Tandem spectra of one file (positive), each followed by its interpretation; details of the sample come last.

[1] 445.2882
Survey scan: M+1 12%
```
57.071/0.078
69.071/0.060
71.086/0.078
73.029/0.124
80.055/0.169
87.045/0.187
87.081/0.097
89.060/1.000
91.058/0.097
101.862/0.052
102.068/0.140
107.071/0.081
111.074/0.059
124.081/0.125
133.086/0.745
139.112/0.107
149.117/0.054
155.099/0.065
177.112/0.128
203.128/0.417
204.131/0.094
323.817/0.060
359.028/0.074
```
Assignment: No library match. No confident formula. Retention time: 2271 s. Collision energy 30.

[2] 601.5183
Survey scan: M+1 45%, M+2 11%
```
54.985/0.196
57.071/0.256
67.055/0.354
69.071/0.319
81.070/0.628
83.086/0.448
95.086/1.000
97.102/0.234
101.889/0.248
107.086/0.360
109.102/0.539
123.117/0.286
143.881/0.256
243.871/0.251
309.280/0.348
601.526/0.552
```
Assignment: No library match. Candidate ion formulas, none certain: C39H69O4+, score 0.77. Top candidate: [M+H]+ of C39H68O4. If C39H69O4+: main product ions: 309.280 C20H37O2+, 123.117 C9H15+, 109.102 C8H13+, 107.086 C8H11+, 97.102 C7H13+, 95.086 C7H11+, 83.086 C6H11+, 81.070 C6H9+, 69.071 C5H9+, 67.055 C5H7+, 57.071 C4H9+. Retention time: 2255 s. Collision energy 30.

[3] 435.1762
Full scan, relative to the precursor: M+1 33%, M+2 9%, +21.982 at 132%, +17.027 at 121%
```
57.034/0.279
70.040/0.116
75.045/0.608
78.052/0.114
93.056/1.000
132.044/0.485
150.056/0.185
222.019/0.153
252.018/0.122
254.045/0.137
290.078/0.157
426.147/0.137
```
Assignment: Tentative composition C21H27N2O8+. Retention time: 2272 s. Collision energy 30.
Structure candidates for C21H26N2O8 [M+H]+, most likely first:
- O=C(Nc1ccc(Cc2ccc(NC(=O)OCC(O)CO)cc2)cc1)OCC(O)CO (in silico): 18%
- other: 82%
Peak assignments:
- 57.034 C3H5O+
- 75.045 C3H7O2+
- 93.056 C3H9O3+
- 132.044 C8H6NO+
- 150.056 C8H8NO2+
- 290.078 C15H14O6+•

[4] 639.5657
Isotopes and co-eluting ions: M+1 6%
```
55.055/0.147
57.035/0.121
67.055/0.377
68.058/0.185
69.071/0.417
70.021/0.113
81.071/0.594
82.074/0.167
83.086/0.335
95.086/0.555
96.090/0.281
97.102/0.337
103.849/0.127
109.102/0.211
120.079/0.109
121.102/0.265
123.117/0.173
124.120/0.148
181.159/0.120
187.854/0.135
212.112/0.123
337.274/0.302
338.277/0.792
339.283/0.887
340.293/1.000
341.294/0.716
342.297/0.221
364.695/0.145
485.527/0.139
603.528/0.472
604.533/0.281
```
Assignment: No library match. No confident formula. Retention time: 2255 s. Collision energy 30.

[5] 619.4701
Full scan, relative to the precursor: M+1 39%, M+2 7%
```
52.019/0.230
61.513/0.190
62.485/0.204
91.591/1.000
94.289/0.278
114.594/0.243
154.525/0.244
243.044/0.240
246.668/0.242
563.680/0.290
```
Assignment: Composition C36H68KO5+; not identified further. This ion alone may not settle the call. Much of the strong signal is not assigned to this ion. Retention time: 2266 s. Collision energy 30.

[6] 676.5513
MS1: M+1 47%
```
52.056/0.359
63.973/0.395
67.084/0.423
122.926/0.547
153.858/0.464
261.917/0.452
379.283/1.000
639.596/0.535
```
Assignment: Likely inorganic or metal-containing ion. Retention time: 2257 s. Collision energy 30.

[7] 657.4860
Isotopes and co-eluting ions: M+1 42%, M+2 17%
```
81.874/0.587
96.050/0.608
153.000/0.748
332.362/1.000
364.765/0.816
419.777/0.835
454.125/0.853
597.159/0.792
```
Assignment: Composition C39H70KO5+; not identified further. This ion alone may not settle the call. Much of the strong signal is not assigned to this ion. Retention time: 2270 s. Collision energy 30.

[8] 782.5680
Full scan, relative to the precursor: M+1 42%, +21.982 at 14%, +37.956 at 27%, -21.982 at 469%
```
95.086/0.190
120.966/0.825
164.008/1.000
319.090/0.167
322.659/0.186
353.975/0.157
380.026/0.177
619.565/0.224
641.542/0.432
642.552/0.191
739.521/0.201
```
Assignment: Tentative composition C42H82NNaO8P+. This ion alone may not settle the call. Retention time: 2265 s. Collision energy 30.

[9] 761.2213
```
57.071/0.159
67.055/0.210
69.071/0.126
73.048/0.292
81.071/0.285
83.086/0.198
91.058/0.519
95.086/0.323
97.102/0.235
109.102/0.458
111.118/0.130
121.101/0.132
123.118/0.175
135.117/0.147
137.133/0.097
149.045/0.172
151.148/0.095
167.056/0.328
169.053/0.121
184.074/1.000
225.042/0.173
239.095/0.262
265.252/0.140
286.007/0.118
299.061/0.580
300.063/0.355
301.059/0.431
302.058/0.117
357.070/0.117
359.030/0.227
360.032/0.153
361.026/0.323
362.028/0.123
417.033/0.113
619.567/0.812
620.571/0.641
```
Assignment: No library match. No confident formula. The spectrum may be mixed. Retention time: 2259 s. Collision energy 30.

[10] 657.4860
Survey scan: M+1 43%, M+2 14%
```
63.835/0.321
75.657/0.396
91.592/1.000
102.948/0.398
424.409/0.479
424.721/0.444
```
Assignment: Composition C39H70KO5+; not identified further. This ion alone may not settle the call. Much of the strong signal is not assigned to this ion. Retention time: 2253 s. Collision energy 30.

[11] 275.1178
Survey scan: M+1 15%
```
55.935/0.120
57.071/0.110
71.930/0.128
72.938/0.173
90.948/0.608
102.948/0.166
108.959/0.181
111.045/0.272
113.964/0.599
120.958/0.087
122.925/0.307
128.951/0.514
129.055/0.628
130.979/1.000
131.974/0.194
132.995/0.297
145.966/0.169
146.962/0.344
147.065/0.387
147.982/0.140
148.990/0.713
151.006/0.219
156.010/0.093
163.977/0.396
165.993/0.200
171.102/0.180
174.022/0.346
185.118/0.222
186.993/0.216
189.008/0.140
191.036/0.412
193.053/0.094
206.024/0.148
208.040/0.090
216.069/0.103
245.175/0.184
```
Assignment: Reads as iron adduct ion (FeC11H25NO3+). Retention time: 2264 s. Collision energy 30.

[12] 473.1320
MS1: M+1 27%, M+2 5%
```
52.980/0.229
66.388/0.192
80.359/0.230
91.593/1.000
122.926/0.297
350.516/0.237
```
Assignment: Tentative composition C21H26KN2O8+. This ion alone may not settle the call. Much of the strong signal is not assigned to this ion. Retention time: 2268 s. Collision energy 30.

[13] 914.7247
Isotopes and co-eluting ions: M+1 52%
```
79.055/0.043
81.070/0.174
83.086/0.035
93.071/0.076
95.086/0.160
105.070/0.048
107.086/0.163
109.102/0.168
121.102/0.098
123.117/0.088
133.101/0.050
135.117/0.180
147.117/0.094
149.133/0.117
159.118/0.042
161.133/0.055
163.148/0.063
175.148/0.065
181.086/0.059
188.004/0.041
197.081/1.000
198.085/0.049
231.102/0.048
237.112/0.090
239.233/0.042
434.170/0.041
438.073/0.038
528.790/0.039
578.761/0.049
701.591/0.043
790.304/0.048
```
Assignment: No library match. No confident formula. Retention time: 2275 s. Collision energy 30.

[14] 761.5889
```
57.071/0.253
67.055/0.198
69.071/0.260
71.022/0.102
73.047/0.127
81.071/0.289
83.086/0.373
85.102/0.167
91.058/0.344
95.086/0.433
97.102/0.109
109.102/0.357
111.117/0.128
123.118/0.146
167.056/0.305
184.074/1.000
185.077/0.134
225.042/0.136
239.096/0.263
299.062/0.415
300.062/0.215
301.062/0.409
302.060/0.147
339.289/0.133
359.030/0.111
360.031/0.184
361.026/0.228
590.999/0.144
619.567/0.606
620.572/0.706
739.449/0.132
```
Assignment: Composition C42H83NO8P+; not identified further. Likely class: Glycerophospholipids. The selected precursor is its M+1 isotope peak. The spectrum may be mixed. Retention time: 2259 s. Collision energy 30.

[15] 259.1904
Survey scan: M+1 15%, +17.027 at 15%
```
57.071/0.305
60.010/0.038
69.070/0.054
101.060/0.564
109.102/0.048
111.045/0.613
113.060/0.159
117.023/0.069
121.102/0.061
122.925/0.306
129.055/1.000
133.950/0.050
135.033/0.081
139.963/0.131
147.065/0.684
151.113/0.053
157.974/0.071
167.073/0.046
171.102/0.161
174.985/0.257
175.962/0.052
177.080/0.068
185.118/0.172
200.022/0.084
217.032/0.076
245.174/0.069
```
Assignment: Tentatively dibutyladipate, CCCCOC(=O)CCCCC(=O)OCCCC (C14H26O4, [M+H]+). Likely class: Fatty Acyls. Retention time: 2271 s. Collision energy 30.
Structure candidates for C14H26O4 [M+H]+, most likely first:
- dibutyladipate, CCCCOC(=O)CCCCC(=O)OCCCC: 55%
- Diisobutyl adipate, CC(C)COC(=O)CCCCC(=O)OCC(C)C: 19%
- other: 26%
Peak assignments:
- 57.071 C4H9+
- 69.070 C5H9+
- 101.060 C5H9O2+
- 109.102 C8H13+
- 111.045 C6H7O2+
- 113.060 C6H9O2+
- 121.102 C9H13+
- 129.055 C6H9O3+
- 147.065 C6H11O4+
- 171.102 C9H15O3+ (C5H12O lost)
- 185.118 C10H17O3+ (C4H10O lost)

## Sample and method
Study organism: Reticulitermes speratus
Instrument: Q Exactive
Run details: tissue: Worker midgut content; organism: Reticulitermes speratus; isolate: WMC_MT548
Repository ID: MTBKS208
